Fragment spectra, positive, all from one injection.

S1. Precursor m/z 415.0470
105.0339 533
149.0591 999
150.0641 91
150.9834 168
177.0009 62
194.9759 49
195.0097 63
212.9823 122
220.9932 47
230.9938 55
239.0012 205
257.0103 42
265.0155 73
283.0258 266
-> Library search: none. Candidate ion formulas, none certain: C18H16NaO8S+ (97% of fragment height). Retention 12.4 min.

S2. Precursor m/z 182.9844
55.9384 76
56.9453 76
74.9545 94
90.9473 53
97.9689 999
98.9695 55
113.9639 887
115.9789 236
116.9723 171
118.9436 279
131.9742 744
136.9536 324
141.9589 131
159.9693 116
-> Reads as inorganic or metal-containing ion. Confidence 0.80. Retention 12.4 min.

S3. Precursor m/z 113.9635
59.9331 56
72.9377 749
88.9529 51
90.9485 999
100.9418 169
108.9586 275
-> Reads as inorganic or metal-containing ion. Confidence 0.80. Retention 12.3 min.

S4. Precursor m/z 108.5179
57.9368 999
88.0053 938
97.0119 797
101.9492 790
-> Reads as inorganic or metal-containing ion. A better scan would help confirm this. Confidence 0.78. Retention 12.2 min.

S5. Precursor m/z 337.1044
105.0336 131 C7H5O+ benzoyl
149.0587 77
150.9811 50
215.0234 71
337.1046 999 precursor
-> [M+Na]+ of C18H18O5, probably Diethylene glycol dibenzoate, O=C(OCCOCCOC(=O)c1ccccc1)c1ccccc1. Class: Benzene and substituted derivatives. Confidence 0.79. Retention 12.5 min.
Possible structures for C18H18O5 [M+Na]+ (probability): Diethylene glycol dibenzoate, O=C(OCCOCCOC(=O)c1ccccc1)c1ccccc1 0.79; not listed 0.21

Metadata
MS platform: maXis
Sample: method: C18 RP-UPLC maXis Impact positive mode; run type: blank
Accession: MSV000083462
